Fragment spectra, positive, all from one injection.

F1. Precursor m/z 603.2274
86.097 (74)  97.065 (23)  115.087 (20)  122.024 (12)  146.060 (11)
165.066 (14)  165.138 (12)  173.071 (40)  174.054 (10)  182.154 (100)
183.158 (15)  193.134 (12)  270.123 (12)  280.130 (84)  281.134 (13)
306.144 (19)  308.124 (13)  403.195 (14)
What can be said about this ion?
By mass alone: 122.024 C6H4NO2+, 115.087 C5H11N2O+, 97.065 C6H9O+, 86.097 C5H12N+. Possible markers: 86.097 (leucine or isoleucine immonium). No formula scored well. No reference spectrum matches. Observed at 14.1 min.

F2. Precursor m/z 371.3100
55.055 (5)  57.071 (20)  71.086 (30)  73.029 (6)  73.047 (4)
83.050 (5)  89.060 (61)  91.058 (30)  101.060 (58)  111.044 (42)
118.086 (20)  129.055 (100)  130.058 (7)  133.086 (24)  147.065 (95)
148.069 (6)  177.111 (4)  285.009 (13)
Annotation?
By mass alone: 129.055 C6H9O3+, 118.086 C5H12NO2+, 111.044 C6H7O2+, 101.060 C5H9O2+, 89.060 C4H9O2+, 73.029 C3H5O2+, 71.086 C5H11+. Possible markers: 89.060 (polyethylene glycol unit). No formula scored well. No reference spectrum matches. Observed at 14.2 min.

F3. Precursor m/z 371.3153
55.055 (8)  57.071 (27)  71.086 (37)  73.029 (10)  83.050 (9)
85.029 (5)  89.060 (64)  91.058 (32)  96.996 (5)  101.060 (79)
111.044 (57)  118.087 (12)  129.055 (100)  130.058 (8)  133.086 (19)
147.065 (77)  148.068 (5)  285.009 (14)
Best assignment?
Likely Di(2-ethylhexyl) adipate, CCCCC(CC)COC(=O)CCCCC(=O)OCC(CC)CCCC or a close isomer (C22H42O4, [M+H]+). Likely class: Fatty Acyls. Observed at 14.6 min.
Peak assignments: 55.055 C4H7+; 57.071 C4H9+; 71.086 C5H11+; 73.029 C3H5O2+; 83.050 C5H7O+; 85.029 C4H5O2+; 101.060 C5H9O2+; 111.044 C6H7O2+; 129.055 C6H9O3+; 147.065 C6H11O4+
Structure candidates for C22H42O4 [M+H]+, most likely first: Di(2-ethylhexyl) adipate, CCCCC(CC)COC(=O)CCCCC(=O)OCC(CC)CCCC (0.41); none of these (0.59)

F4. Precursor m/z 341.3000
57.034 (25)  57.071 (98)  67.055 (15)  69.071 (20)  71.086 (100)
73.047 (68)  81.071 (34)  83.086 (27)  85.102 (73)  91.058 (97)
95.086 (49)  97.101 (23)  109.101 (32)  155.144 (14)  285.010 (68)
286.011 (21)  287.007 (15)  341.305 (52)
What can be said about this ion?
By mass alone: 109.101 C8H13+, 97.101 C7H13+, 95.086 C7H11+, 85.102 C6H13+, 83.086 C6H11+, 81.071 C6H9+, 71.086 C5H11+, 69.071 C5H9+, 67.055 C5H7+. No formula scored well. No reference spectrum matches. Observed at 14.7 min.

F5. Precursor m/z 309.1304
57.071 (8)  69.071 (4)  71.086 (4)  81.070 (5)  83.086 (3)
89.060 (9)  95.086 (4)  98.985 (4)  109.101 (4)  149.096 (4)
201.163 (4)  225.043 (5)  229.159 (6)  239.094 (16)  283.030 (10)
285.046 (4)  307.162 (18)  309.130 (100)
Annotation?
Best ion formula, uncertain: C14H22NaO6+. Observed at 14.9 min.

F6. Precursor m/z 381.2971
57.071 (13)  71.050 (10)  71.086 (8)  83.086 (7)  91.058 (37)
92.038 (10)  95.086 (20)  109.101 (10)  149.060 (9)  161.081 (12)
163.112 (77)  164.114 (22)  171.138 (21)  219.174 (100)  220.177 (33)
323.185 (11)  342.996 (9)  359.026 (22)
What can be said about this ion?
The ion is C21H42NaO4+. This ion alone may not settle the call. Much of the strong signal is not assigned to this ion. Observed at 14.9 min.

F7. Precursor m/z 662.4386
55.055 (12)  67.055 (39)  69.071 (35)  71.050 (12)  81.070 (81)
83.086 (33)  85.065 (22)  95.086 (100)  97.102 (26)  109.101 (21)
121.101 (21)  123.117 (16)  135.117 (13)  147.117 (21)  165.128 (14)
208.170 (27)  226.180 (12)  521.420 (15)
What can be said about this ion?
C34H65NO9P+; most likely C34H64NO9P as [M+H]+. No structure assigned. Observed at 15.1 min.
Peak assignments: 55.055 C4H7+; 67.055 C5H7+; 69.071 C5H9+; 71.050 C4H7O+; 81.070 C6H9+; 83.086 C6H11+; 85.065 C5H9O+; 95.086 C7H11+; 97.102 C7H13+; 109.101 C8H13+; 121.101 C9H13+; 123.117 C9H15+; 135.117 C10H15+; 147.117 C11H15+; 165.128 C11H17O+; 208.170 C13H22NO+; 226.180 C13H24NO2+

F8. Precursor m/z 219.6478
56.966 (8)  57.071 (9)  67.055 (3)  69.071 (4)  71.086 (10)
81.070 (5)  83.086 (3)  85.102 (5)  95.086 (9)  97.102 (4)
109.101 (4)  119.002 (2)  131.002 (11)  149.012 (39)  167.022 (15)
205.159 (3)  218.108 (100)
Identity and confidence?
No formula scored well. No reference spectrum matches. Observed at 15.4 min.

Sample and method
Sample origin: Theonella swinhoei
Acquired on: Q Exactive
Preparation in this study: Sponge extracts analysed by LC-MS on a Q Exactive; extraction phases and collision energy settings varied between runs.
Title: Theonella swinhoei (white chemotype)
Repository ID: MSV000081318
